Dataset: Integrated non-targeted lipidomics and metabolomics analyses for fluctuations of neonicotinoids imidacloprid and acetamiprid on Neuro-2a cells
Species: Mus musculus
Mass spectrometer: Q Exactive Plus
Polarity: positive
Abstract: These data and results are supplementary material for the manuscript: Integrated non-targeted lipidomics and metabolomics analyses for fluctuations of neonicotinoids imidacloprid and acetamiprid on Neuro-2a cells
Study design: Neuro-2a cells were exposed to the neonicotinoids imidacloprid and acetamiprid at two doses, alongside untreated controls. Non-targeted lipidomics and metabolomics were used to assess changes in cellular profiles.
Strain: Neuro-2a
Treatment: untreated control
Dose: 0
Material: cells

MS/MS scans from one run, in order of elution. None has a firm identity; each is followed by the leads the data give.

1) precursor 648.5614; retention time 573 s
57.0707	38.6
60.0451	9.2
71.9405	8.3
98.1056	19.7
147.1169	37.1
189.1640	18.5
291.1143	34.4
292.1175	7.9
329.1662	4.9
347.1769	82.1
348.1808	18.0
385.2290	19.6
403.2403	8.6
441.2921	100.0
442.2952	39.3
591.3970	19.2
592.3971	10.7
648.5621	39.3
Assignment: Fragments with one fitting formula: 147.1169 C11H15+, 60.0451 C2H6NO+, 57.0707 C4H9+.

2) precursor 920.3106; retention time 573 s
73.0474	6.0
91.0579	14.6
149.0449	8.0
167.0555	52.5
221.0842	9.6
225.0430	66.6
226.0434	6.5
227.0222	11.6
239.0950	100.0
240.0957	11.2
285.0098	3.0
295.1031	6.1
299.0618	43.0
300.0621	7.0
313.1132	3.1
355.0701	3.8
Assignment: Likely siloxane background ion. (p = 0.95)

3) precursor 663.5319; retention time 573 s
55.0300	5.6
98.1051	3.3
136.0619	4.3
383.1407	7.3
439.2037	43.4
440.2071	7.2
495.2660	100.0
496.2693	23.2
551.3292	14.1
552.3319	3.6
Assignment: The ion is C39H76KO5+. Another ion of the same compound would help confirm this. Some main peaks are unassigned, so the spectrum may be mixed.

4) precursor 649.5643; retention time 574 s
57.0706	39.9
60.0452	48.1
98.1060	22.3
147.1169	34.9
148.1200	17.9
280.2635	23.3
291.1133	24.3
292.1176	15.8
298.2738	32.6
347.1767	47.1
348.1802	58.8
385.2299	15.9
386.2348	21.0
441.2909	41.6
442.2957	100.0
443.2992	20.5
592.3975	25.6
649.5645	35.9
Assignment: Fragments with one fitting formula: 147.1169 C11H15+, 60.0452 C2H6NO+, 57.0706 C4H9+.

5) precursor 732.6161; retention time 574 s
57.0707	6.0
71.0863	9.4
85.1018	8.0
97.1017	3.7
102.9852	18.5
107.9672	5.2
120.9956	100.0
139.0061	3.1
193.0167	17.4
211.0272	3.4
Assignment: Ion formula probably C42H86NO6S+. (p = 0.68).
Ranked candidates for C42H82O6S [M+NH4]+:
  octadecyl 3-(3-octadecoxy-3-oxopropyl)sulfonylpropanoate, CCCCCCCCCCCCCCCCCCOC(=O)CCS(=O)(=O)CCC(=O)OCCCCCCCCCCCCCCCCCC, p=0.24
  none of these, p=0.76
Fragment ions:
  m/z 193.0167 C6H9O5S+
  m/z 120.9956 C3H5O3S+
  m/z 102.9852 C3H3O2S+
  m/z 85.1018 C6H13+
  m/z 71.0863 C5H11+
  m/z 57.0707 C4H9+

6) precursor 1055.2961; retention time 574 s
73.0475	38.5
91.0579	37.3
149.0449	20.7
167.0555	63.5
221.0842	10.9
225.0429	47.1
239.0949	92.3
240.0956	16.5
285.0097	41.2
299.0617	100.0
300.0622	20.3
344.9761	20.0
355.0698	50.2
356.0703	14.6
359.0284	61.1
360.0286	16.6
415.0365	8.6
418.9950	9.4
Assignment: Likely siloxane background ion. (p = 0.95)

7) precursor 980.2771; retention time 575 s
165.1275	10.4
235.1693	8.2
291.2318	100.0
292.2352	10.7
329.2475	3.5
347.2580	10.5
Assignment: Likely siloxane background ion. A better scan would help confirm this. (p = 0.93)

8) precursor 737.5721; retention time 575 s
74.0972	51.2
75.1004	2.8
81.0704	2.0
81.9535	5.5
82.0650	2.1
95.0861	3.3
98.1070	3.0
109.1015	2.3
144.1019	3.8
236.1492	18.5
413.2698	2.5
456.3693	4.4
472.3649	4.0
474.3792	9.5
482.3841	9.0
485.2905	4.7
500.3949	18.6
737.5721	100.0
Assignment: Fragments with one fitting formula: 95.0861 C7H11+, 74.0972 C4H12N+.

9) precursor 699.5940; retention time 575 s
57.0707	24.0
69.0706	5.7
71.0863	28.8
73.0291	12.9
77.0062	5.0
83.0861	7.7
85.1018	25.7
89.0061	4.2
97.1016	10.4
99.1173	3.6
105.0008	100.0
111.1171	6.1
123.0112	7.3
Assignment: Ion formula probably C42H83O5S+. Class: Carboxylic acids and derivatives. (p = 0.89).
Fragment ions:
  m/z 123.0112 C3H7O3S+
  m/z 111.1171 C8H15+
  m/z 105.0008 C3H5O2S+
  m/z 97.1016 C7H13+
  m/z 89.0061 C3H5OS+
  m/z 85.1018 C6H13+
  m/z 83.0861 C6H11+
  m/z 77.0062 C2H5OS+
  m/z 73.0291 C3H5O2+
  m/z 71.0863 C5H11+
  m/z 69.0706 C5H9+
  m/z 57.0707 C4H9+

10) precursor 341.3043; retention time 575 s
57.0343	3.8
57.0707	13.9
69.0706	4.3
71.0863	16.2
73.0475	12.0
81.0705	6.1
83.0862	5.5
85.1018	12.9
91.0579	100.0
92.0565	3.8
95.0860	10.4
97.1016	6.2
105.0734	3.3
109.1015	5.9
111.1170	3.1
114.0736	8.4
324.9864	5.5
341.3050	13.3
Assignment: The ion is C21H41O3+. Some main peaks are unassigned, so the spectrum may be mixed.

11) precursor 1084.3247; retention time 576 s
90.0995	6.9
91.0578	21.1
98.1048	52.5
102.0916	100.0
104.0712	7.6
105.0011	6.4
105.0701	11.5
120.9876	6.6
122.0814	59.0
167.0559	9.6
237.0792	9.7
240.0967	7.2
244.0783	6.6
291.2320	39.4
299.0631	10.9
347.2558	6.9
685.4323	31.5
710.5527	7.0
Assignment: Fragments with one fitting formula: 122.0814 C4H12NO3+, 105.0701 C8H9+, 104.0712 C4H10NO2+, 102.0916 C5H12NO+.

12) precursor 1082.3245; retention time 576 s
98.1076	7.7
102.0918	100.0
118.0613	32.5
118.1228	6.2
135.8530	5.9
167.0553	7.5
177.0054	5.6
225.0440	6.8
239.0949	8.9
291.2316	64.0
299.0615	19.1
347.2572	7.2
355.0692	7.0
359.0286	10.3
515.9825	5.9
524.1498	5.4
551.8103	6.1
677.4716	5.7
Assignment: Fragments with one fitting formula: 118.1228 C6H16NO+, 102.0918 C5H12NO+.

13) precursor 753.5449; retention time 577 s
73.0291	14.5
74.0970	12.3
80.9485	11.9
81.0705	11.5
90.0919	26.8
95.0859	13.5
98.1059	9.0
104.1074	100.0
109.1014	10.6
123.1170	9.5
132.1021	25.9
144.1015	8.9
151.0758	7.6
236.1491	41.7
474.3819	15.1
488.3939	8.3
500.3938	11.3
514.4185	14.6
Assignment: Fragments with one fitting formula: 132.1021 C6H14NO2+, 109.1014 C8H13+, 104.1074 C5H14NO+, 95.0859 C7H11+, 90.0919 C4H12NO+, 81.0705 C6H9+, 74.0970 C4H12N+, 73.0291 C3H5O2+. Often a marker: 104.1074 (choline); isomers are possible.

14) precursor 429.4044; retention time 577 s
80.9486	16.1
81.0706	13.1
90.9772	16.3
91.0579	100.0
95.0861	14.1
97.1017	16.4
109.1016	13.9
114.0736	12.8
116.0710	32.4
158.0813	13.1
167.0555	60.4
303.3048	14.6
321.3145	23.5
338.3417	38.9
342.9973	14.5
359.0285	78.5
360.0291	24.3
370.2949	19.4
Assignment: Losses from the precursor: C3H9NO2 to 338.3417. Fragments with one fitting formula: 116.0710 C5H10NO2+, 109.1016 C8H13+, 97.1017 C7H13+, 95.0861 C7H11+, 81.0706 C6H9+.

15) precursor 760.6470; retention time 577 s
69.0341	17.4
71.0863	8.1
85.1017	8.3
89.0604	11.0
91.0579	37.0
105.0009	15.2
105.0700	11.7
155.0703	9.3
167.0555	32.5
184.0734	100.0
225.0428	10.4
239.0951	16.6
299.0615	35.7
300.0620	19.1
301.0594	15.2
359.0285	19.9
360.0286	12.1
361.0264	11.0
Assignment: Fragments with one fitting formula: 105.0700 C8H9+, 89.0604 C4H9O2+, 85.1017 C6H13+, 71.0863 C5H11+, 69.0341 C4H5O+.
